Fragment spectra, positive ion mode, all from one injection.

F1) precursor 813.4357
183.1499   18% (C10H19N2O+),
211.1451   28% (C11H19N2O2+),
217.1191   44% (C9H17N2O4+),
244.1303   49% (C10H18N3O4+),
286.1407   12% (C12H20N3O5+),
294.1823   20% (C15H24N3O3+),
312.1930   91% (C15H26N3O4+),
313.1965   16%,
318.1671   46% (C13H24N3O6+),
321.1821   13% (C17H25N2O4+),
383.1939   14%,
440.2510   20%,
487.2930   10%,
496.2766   13%,
498.2574   11%,
517.3017   15%,
528.3036   100%,
529.3071   32%,
579.3132   8%,
597.3250   59%,
598.3281   21%,
813.4352   25% (C36H61N8O13+ (precursor))
Call: C36H61N8O13+; most likely C36H60N8O13 as [M+H]+. No structure assigned. RT 2.7 min.

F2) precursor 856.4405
155.0824   6% (C7H11N2O2+),
186.1252   10% (C8H16N3O2+),
214.1194   7% (C9H16N3O3+),
247.1300   4%,
256.1298   4%,
284.1253   55% (C12H18N3O5+),
285.1291   7%,
369.2139   19%,
370.2173   3%,
397.2091   50%,
398.2121   10%,
468.2824   7%,
496.2765   23%,
497.2370   7%,
497.2775   6%,
610.3188   12%,
611.3232   4%,
643.3297   100% (C23H47N8O13+),
644.3328   36%,
645.3367   7%,
709.3867   7%,
856.4414   19% (C37H62N9O14+ (precursor))
Call: C37H62N9O14+; most likely C37H61N9O14 as [M+H]+. No structure assigned. Class: Carboxylic acids and derivatives. RT 2.8 min.
Chance of each structure for C37H61N9O14 [M+H]+: CCC(C)C(NC(=O)C(CCC(=O)O)NC(=O)CNC(=O)C1CCCN1C(=O)C(NC(=O)C(N)CC(N)=O)C(C)C)C(=O)NC(C(=O)NC(CCC(=O)O)C(=O)O)C(C)C (in silico) 0.07 | CC(C)CC(NC(=O)C(CCC(=O)O)NC(=O)CNC(=O)C1CCCN1C(=O)C(NC(=O)C(N)CC(N)=O)C(C)C)C(=O)NC(C(=O)NC(CCC(=O)O)C(=O)O)C(C)C (in silico) 0.04 | other 0.89

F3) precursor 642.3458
70.0660   59% (C4H8N+),
125.0717   31% (C6H9N2O+),
129.1030   39% (C6H13N2O+),
147.0761   28%,
155.0826   45% (C7H11N2O2+),
159.0930   43% (C10H11N2+),
171.0765   62% (C7H11N2O3+),
199.1081   28% (C9H15N2O3+),
226.1215   76%,
227.1043   36%,
229.1202   31%,
229.1551   100% (C11H21N2O3+),
244.1300   82% (C10H18N3O4+),
256.1459   66% (C15H18N3O+),
284.1400   60% (C16H18N3O2+),
314.1735   28%,
329.1832   34%,
357.1765   33% (C14H29O10+),
399.1666   32% (C19H27O9+),
413.2406   60%,
472.2402   74% (C15H34N7O10+ (loss of C13H14)),
473.2299   65% (C25H33N2O7+ (loss of C3H15N5O3))
Call: Best ion formula, uncertain: C28H48N7O10+. This scan alone may not settle the call. RT 2.8 min.

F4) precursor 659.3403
70.0663   5% (C4H8N+),
120.0809   2%,
169.0980   3%,
171.1136   4% (C8H15N2O2+),
217.1345   22% (C13H17N2O+),
218.1376   3%,
245.1148   100%,
246.1179   12%,
268.1666   10% (C13H22N3O3+),
316.1658   3%,
387.2409   4%,
392.1822   7%,
415.2355   4%,
489.2352   17% (C24H33N4O7+ (loss of C8H14N2O2)),
490.2383   5%,
560.2727   3%,
659.3401   2% (C32H47N6O9+ (precursor))
Call: [M+H]+ of C32H46N6O9; probably CC(NC(=O)C(N)C(C)C)C(=O)N1CCCC1C(=O)NC(Cc1ccccc1)C(=O)N1CCCC1C(=O)NC(CCC(=O)O)C(=O)O or a near isomer. Class: Carboxylic acids and derivatives. RT 2.9 min.
Chance of each structure for C32H46N6O9 [M+H]+: CC(NC(=O)C(N)C(C)C)C(=O)N1CCCC1C(=O)NC(Cc1ccccc1)C(=O)N1CCCC1C(=O)NC(CCC(=O)O)C(=O)O 0.80 | other 0.20

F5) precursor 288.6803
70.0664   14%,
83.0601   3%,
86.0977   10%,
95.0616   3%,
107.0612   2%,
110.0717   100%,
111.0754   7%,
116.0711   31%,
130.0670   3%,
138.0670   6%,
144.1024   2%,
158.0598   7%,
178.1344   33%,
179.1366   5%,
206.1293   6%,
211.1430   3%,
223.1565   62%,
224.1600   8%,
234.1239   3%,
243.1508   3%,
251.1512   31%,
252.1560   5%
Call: No confident match or formula. RT 2.9 min.

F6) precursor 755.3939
70.0664   9% (C4H8N+),
86.0971   8% (C5H12N+),
120.0809   6% (C8H10N+),
129.1022   9% (C6H13N2O+),
183.1514   8%,
211.1459   6% (C11H19N2O2+),
212.1043   33% (C9H14N3O3+),
213.0877   7% (C9H13N2O4+),
226.1199   20% (C10H16N3O3+),
229.1563   60% (C11H21N2O3+),
230.1143   100% (C9H16N3O4+),
230.1572   9%,
231.1162   13%,
244.1309   19%,
245.1168   10%,
329.1852   8% (C15H21N8O+),
339.2038   10%,
440.2505   40%,
441.2494   13%,
468.2461   23%,
581.3287   15%,
680.4003   11% (C32H54N7O9+ (loss of CHNO3))
Call: Best ion formula, uncertain: C33H55N8O12+. This scan alone may not settle the call. RT 3.0 min.

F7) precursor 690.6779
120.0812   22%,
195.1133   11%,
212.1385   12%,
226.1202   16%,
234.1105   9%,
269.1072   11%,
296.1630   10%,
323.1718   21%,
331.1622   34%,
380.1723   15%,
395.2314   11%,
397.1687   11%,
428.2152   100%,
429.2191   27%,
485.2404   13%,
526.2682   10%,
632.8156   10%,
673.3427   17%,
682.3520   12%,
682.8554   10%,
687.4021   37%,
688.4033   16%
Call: Low-mass fragments fit 120.0812 C8H10N+. Often a marker: 120.0812 (phenylalanine immonium); isomers are possible. RT 3.0 min.

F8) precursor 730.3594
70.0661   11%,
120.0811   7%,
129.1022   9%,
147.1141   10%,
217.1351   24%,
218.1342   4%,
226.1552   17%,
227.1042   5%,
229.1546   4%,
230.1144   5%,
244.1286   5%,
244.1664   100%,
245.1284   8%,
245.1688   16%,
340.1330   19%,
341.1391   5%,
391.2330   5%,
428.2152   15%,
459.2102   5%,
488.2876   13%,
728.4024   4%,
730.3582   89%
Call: Low-mass fragments fit 120.0811 C8H10N+, 70.0661 C4H8N+. RT 3.0 min.

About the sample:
Species: Akkermansia muciniphila
Acquired on: impact HD
Study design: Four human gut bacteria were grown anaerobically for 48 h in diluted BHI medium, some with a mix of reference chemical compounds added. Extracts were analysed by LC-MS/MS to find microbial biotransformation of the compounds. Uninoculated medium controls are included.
This injection: time: 48 h; setting: anaerobic; strain: ATCC BAA-835; medium: diluted BHI; material: bacterial culture; treatment: reference chemical compound mix; extract: methanol-water (1:1)
Data set: Human Gut Bacteria Pilot Biotransformation 48h
MassIVE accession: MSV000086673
